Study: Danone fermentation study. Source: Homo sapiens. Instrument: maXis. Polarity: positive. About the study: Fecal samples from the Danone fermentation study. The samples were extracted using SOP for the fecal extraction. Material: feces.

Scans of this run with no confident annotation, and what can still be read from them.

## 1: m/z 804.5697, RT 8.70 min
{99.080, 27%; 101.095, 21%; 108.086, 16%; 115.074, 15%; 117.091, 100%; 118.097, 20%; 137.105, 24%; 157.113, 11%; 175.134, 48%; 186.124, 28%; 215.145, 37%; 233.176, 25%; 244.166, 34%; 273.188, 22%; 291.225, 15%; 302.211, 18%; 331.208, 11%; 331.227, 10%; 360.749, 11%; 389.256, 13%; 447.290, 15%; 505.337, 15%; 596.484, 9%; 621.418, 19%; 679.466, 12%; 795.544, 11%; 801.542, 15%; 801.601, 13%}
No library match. No confident formula. Low-mass fragments fit 117.091 C6H13O2+.

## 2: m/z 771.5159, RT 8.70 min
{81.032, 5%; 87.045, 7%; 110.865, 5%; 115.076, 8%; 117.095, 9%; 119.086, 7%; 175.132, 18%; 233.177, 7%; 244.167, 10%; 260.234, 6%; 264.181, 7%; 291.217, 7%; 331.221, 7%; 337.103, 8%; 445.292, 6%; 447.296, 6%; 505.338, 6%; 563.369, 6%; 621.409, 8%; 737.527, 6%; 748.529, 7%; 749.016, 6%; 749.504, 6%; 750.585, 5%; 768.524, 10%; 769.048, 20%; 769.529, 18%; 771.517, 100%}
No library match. No confident formula. Precursor loses H2S to 737.527. Low-mass fragments fit 115.076 C6H11O2+.

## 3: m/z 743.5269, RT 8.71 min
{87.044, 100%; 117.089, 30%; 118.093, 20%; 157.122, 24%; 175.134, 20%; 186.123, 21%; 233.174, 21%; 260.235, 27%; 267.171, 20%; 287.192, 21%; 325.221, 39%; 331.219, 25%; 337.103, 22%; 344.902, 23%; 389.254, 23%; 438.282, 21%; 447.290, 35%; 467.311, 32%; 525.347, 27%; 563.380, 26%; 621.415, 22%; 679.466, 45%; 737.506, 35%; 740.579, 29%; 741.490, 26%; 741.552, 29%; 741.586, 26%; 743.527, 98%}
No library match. No confident formula. Low-mass fragments fit 87.044 C4H7O2+.

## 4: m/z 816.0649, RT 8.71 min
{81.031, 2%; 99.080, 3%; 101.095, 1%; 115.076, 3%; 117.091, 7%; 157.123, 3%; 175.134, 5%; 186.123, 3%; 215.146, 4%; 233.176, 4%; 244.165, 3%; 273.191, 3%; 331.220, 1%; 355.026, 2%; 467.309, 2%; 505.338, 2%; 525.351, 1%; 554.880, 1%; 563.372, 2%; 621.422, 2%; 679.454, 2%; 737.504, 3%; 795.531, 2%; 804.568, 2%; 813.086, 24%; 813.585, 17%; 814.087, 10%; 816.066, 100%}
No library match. No confident formula. Low-mass fragments fit 157.123 C9H17O2+, 115.076 C6H11O2+, 99.080 C6H11O+.

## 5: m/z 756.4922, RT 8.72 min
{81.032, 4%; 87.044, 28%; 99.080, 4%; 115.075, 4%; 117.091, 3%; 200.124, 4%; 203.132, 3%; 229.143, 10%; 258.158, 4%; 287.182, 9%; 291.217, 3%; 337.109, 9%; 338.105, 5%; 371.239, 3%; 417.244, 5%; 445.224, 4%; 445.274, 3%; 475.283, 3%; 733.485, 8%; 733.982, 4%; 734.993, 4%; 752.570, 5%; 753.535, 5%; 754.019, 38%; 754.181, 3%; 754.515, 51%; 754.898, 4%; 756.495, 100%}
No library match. No confident formula. Low-mass fragments fit 117.091 C6H13O2+, 87.044 C4H7O2+.

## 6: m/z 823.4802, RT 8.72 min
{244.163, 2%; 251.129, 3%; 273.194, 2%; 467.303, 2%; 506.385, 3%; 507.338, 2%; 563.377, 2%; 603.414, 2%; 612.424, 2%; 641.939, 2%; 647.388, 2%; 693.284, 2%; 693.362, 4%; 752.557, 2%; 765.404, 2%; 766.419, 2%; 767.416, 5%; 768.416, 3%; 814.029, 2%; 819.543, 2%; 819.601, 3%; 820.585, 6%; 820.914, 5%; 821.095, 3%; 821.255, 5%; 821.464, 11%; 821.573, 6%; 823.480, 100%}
Ion formula probably C42H72NaO14+. This scan alone may not settle the call.

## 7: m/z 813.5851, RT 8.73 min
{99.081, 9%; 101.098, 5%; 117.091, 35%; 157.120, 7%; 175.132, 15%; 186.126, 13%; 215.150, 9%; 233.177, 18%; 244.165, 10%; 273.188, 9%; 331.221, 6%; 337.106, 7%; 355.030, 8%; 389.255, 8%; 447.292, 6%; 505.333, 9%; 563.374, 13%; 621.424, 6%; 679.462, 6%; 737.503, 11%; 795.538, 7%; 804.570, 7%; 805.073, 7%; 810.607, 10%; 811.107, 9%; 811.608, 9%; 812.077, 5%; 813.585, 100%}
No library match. No confident formula. Low-mass fragments fit 99.081 C6H11O+.

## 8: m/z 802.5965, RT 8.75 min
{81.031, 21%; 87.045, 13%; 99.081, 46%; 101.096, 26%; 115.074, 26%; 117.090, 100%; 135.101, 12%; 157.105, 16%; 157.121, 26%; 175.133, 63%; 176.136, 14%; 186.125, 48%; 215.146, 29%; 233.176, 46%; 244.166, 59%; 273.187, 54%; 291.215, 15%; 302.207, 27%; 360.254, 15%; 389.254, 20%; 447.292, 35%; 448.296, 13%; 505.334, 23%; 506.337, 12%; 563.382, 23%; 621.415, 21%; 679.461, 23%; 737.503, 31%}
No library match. No confident formula. Low-mass fragments fit 135.101 C6H15O3+, 99.081 C6H11O+.

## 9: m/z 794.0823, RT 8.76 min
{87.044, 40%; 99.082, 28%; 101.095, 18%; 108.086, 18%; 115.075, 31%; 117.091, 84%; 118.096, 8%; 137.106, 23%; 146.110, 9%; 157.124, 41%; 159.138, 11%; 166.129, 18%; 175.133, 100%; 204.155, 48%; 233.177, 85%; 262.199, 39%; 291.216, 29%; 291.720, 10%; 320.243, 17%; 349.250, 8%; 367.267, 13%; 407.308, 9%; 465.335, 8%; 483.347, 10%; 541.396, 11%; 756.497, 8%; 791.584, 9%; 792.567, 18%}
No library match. No confident formula. Low-mass fragments fit 159.138 C9H19O2+, 117.091 C6H13O2+, 115.075 C6H11O2+, 87.044 C4H7O2+.

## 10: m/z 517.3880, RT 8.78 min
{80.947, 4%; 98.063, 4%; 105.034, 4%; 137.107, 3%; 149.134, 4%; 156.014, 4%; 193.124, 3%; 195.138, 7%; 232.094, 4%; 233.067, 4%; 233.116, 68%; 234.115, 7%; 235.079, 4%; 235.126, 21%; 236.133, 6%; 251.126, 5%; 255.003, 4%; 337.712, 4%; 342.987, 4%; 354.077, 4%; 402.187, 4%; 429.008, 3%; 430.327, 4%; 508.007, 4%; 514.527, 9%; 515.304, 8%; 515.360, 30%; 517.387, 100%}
Ion C30H54NaO5+, likely [M+Na]+ of C30H54O5; structure open. This scan alone may not settle the call. Confidence 0.75.
Assigned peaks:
- 105.034: C7H5O+
- 195.138: C12H19O2+
- 233.116: C14H17O3+
- 517.387: C30H54NaO5+ (precursor)

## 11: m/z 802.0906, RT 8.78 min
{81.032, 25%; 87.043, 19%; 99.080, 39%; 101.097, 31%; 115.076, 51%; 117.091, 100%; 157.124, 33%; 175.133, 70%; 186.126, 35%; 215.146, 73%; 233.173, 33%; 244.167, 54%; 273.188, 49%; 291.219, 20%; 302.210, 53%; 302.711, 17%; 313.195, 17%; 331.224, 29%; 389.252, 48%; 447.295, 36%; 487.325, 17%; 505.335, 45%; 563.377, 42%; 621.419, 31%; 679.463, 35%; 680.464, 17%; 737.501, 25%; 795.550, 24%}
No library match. No confident formula. Low-mass fragments fit 115.076 C6H11O2+, 101.097 C6H13O+.

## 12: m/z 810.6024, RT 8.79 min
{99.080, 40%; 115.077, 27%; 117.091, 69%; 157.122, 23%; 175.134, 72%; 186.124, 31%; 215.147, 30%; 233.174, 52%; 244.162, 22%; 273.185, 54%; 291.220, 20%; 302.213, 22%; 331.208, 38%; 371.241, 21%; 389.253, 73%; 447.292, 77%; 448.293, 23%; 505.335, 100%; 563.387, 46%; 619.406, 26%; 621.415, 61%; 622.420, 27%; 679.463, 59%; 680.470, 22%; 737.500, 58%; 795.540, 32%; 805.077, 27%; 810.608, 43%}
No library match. No confident formula. Low-mass fragments fit 157.122 C9H17O2+, 117.091 C6H13O2+.

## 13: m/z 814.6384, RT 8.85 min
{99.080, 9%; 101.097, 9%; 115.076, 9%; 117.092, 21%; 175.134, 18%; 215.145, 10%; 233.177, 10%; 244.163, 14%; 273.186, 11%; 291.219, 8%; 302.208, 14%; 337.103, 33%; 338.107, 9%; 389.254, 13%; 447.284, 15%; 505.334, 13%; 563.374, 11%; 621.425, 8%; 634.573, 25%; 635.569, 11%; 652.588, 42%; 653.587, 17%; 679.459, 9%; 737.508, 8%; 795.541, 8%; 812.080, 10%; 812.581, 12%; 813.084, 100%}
Ion formula probably C46H88NO10+.

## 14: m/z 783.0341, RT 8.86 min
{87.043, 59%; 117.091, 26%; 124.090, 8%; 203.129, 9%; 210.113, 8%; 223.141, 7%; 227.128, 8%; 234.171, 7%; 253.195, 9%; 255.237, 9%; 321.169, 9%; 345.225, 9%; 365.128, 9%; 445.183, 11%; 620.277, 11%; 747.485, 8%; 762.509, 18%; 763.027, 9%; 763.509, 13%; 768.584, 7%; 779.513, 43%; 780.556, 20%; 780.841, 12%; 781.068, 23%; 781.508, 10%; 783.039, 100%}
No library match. No confident formula. Precursor loses HF to 763.027. Low-mass fragments fit 87.043 C4H7O2+.

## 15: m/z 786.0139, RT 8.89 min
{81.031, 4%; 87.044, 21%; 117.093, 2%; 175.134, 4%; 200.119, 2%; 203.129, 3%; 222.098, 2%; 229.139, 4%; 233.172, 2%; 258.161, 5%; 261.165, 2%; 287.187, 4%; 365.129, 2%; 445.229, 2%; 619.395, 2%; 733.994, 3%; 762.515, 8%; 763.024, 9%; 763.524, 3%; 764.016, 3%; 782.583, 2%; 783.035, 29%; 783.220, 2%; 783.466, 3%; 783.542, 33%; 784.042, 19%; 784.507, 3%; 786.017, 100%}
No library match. No confident formula. Low-mass fragments fit 87.044 C4H7O2+.

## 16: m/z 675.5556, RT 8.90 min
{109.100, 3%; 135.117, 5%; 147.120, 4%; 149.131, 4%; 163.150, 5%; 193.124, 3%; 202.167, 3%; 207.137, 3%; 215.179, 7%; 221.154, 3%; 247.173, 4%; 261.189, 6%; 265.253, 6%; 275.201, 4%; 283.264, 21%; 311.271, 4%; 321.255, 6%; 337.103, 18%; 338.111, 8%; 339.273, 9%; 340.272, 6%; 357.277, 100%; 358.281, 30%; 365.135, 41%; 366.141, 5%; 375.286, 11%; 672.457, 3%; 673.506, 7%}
Ion formula probably C42H75O6+. Confidence 0.68.
Possible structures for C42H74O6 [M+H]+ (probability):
- CCCCCCC(O)CCCCCCCCCCC(=O)OC1CCC2(C)C(CCC3C2CC(O)C2(C)C(C(C)CCC(=O)O)CCC32)C1 (in silico) 0.07
- CCCCCCC(O)CCCCCCCCCCC(=O)OC1CCC2(C)C(C1)CC(O)C1C2CCC2(C)C(C(C)CCC(=O)O)CCC12 (in silico) 0.04
- none of these 0.89
Assigned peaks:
- 135.117: C10H15+
- 215.179: C16H23+
- 265.253: C18H33O+
- 283.264: C18H35O2+
- 357.277: C24H37O2+

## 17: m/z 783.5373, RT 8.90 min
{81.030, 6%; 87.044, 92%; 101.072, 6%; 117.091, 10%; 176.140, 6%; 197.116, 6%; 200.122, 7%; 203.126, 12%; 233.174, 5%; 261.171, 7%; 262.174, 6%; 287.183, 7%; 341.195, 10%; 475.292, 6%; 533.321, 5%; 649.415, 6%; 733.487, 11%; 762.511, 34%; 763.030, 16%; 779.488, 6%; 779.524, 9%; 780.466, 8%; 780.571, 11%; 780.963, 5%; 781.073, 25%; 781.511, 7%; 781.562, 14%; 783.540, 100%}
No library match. No confident formula. Low-mass fragments fit 101.072 C4H9N2O+, 87.044 C4H7O2+.

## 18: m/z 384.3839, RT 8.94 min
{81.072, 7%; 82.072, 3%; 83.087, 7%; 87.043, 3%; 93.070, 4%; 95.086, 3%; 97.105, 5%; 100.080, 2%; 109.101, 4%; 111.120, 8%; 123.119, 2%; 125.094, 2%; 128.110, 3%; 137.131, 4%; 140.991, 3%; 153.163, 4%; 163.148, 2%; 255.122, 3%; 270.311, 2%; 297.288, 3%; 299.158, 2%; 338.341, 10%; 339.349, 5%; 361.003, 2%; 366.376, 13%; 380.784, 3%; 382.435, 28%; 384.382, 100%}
Ion formula probably C24H50NO2+.

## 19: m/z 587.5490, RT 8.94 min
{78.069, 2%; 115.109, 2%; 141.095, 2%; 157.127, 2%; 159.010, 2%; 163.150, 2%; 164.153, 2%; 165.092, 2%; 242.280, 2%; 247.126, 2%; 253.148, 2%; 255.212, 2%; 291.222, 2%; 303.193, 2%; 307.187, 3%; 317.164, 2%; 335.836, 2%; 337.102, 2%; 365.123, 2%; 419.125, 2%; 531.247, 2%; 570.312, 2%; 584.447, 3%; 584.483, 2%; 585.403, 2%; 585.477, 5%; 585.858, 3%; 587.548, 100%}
Ion formula probably C36H72N2NaO2+. This ion alone may not settle the call.
